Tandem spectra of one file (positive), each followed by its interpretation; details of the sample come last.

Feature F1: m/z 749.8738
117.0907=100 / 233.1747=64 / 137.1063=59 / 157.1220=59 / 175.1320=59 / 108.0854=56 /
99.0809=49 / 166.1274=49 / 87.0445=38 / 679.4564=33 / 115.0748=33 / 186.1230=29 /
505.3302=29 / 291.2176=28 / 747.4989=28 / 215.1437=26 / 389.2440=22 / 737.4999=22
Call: By mass alone: 99.0809 C6H11O+, 87.0445 C4H7O2+. Formula: undetermined. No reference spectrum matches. Elutes at 9.2 min.

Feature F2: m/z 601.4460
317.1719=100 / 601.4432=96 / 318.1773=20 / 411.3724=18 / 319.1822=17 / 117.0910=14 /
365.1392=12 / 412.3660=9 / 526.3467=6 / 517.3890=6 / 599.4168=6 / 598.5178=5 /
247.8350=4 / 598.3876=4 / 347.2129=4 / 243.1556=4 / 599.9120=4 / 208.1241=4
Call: Ion formula probably C37H61O6+. This scan alone may not settle the call. Elutes at 9.2 min.

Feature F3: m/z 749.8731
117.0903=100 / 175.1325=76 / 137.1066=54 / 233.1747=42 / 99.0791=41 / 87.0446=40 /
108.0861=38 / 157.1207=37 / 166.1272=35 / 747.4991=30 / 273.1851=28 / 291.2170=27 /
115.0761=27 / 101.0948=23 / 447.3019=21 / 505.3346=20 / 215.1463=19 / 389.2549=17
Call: By mass alone: 137.1066 C8H13N2+, 115.0761 C6H11O2+, 87.0446 C4H7O2+. Formula: undetermined. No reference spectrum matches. Elutes at 9.2 min.

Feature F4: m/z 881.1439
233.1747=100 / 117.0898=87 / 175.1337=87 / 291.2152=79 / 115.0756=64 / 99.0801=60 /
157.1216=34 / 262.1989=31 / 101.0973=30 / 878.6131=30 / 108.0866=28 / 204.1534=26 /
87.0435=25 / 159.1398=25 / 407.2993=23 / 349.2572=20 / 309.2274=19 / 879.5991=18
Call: By mass alone: 115.0756 C6H11O2+, 87.0435 C4H7O2+. Formula: undetermined. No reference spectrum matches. Elutes at 9.3 min.

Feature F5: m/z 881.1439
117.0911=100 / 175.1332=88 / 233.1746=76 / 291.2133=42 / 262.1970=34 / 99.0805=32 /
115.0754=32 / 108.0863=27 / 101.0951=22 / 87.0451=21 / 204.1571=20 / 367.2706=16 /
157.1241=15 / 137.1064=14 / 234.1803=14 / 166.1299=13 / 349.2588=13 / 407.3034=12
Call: By mass alone: 137.1064 C8H13N2+, 117.0911 C6H13O2+. Formula: undetermined. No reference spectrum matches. Elutes at 9.3 min.

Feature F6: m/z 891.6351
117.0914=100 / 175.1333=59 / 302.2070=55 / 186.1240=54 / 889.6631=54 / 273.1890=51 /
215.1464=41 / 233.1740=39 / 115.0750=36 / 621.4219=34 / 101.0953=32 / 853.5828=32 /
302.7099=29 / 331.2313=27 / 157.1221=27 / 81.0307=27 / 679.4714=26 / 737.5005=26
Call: By mass alone: 117.0914 C6H13O2+. Formula: undetermined. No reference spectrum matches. Elutes at 9.3 min.

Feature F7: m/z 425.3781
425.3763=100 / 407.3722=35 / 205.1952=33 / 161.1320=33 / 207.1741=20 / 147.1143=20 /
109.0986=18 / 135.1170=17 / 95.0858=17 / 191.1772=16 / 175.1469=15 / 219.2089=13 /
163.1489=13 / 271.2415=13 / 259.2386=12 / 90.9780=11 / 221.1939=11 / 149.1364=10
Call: The ion is C30H49O+. Elutes at 9.2 min.

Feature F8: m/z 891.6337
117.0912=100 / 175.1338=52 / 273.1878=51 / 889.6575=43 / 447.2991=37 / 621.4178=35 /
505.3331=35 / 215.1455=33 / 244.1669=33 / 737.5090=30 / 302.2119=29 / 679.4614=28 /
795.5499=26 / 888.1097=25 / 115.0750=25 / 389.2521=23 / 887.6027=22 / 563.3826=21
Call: By mass alone: 117.0912 C6H13O2+. Formula: undetermined. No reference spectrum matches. Elutes at 9.3 min.

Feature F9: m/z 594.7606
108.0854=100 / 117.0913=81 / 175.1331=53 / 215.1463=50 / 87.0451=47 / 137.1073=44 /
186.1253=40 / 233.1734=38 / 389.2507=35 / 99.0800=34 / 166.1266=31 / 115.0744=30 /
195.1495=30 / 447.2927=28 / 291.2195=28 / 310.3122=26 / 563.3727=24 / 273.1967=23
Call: By mass alone: 137.1073 C8H13N2+, 117.0913 C6H13O2+. Formula: undetermined. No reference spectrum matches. Elutes at 9.3 min.

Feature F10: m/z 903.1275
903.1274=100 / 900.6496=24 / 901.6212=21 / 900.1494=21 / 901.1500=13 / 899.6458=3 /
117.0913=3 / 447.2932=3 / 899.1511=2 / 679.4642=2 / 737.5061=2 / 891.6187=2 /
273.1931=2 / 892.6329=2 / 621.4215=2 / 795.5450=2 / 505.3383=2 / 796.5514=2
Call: By mass alone: 117.0913 C6H13O2+. Formula: undetermined. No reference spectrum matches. Elutes at 9.3 min.

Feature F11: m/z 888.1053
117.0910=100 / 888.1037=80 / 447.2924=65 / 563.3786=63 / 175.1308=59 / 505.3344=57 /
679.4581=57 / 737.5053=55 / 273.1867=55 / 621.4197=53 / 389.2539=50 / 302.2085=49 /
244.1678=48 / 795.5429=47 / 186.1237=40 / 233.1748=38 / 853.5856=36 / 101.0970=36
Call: By mass alone: 101.0970 C6H13O+. Formula: undetermined. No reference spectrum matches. Elutes at 9.4 min.

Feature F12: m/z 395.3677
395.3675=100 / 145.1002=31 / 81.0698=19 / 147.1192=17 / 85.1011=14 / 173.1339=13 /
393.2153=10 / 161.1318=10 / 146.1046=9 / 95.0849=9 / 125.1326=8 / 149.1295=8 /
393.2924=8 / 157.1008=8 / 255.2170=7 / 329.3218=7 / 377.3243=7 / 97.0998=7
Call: Ion formula probably C29H47+. Elutes at 9.3 min.

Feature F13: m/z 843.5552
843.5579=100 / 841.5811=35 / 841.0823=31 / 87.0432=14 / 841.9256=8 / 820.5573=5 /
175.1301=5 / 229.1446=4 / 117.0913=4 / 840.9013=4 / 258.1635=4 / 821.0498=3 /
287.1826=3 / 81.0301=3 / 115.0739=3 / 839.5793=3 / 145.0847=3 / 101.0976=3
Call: By mass alone: 117.0913 C6H13O2+, 87.0432 C4H7O2+. Formula: undetermined. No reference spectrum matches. Elutes at 9.2 min.

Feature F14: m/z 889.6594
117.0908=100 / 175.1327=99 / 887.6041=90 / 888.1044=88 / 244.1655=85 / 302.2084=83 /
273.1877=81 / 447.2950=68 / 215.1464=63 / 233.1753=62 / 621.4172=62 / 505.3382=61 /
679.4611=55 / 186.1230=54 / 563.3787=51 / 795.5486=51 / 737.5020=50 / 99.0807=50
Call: By mass alone: 99.0807 C6H11O+. Formula: undetermined. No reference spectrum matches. Elutes at 9.3 min.

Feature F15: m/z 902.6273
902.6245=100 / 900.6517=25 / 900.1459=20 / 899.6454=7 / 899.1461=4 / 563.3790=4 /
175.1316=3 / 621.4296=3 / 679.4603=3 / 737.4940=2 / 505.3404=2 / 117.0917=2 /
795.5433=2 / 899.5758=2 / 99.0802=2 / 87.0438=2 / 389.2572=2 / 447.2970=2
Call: By mass alone: 117.0917 C6H13O2+, 87.0438 C4H7O2+. Formula: undetermined. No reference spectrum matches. Elutes at 9.3 min.

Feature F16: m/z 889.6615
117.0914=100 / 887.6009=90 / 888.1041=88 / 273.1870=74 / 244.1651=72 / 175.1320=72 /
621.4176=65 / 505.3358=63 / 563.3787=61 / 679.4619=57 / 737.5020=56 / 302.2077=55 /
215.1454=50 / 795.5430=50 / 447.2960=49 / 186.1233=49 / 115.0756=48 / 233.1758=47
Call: By mass alone: 117.0914 C6H13O2+, 115.0756 C6H11O2+. Formula: undetermined. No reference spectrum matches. Elutes at 9.4 min.

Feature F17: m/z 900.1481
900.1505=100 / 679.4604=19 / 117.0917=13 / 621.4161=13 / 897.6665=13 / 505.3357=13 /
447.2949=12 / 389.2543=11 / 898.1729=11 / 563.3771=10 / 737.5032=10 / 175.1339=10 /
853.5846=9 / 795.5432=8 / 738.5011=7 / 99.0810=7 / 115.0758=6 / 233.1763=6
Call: By mass alone: 117.0917 C6H13O2+, 115.0758 C6H11O2+, 99.0810 C6H11O+. Formula: undetermined. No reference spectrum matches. Elutes at 9.3 min.

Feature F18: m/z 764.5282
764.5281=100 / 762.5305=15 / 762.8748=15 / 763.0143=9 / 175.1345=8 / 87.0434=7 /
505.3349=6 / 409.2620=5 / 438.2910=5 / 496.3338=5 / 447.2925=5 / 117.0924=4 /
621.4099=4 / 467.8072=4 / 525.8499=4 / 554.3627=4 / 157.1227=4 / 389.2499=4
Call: By mass alone: 157.1227 C9H17O2+, 87.0434 C4H7O2+. Formula: undetermined. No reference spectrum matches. Elutes at 9.2 min.

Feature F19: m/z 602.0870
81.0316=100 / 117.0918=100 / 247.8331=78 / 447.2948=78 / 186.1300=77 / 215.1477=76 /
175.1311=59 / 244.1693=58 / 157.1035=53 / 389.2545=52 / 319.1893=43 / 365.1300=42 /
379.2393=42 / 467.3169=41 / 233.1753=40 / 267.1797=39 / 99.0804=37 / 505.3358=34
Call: By mass alone: 117.0918 C6H13O2+. Formula: undetermined. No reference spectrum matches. Elutes at 9.3 min.

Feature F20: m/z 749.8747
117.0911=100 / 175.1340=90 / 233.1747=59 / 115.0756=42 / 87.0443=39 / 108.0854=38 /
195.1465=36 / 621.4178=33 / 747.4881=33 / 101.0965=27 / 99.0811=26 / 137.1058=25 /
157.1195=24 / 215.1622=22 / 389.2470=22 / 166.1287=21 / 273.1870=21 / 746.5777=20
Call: By mass alone: 117.0911 C6H13O2+, 115.0756 C6H11O2+, 101.0965 C6H13O+, 99.0811 C6H11O+, 87.0443 C4H7O2+. Formula: undetermined. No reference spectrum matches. Elutes at 9.2 min.

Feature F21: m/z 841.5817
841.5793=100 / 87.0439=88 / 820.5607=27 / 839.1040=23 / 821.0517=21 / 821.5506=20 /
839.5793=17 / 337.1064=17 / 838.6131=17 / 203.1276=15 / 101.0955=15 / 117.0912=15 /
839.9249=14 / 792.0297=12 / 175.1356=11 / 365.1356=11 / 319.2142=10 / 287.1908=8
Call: By mass alone: 117.0912 C6H13O2+, 87.0439 C4H7O2+. Formula: undetermined. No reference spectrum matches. Elutes at 9.2 min.

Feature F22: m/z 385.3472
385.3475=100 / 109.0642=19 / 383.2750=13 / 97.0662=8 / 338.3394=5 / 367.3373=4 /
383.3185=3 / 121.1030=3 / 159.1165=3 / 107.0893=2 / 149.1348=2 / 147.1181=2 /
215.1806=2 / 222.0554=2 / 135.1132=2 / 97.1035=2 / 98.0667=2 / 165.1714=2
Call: The ion is C27H45O+. Elutes at 9.4 min.

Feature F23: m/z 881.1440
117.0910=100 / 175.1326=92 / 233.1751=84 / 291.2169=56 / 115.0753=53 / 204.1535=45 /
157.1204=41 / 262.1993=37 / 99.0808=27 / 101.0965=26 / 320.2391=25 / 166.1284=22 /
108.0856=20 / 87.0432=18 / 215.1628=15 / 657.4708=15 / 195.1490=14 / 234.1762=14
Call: By mass alone: 101.0965 C6H13O+, 99.0808 C6H11O+, 87.0432 C4H7O2+. Formula: undetermined. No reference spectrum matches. Elutes at 9.3 min.

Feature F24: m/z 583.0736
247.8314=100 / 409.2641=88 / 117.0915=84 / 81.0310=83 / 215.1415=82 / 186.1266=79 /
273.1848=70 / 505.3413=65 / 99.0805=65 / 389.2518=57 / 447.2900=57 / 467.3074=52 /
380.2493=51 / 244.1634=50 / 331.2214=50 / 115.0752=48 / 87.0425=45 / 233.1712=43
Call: By mass alone: 117.0915 C6H13O2+. Formula: undetermined. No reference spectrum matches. Elutes at 9.2 min.

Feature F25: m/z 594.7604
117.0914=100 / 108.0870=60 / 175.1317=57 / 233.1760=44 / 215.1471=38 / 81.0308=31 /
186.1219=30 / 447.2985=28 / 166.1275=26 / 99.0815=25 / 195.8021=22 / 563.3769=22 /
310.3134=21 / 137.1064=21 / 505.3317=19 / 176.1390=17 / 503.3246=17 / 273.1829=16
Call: By mass alone: 137.1064 C8H13N2+, 117.0914 C6H13O2+. Formula: undetermined. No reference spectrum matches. Elutes at 9.3 min.

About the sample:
Sample origin: Homo sapiens
Mass spectrometer: maXis
Preparation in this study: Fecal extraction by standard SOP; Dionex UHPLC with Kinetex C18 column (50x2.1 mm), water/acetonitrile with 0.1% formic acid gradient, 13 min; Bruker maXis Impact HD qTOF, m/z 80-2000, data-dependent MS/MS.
Material: feces
Title: Danone fermentation study
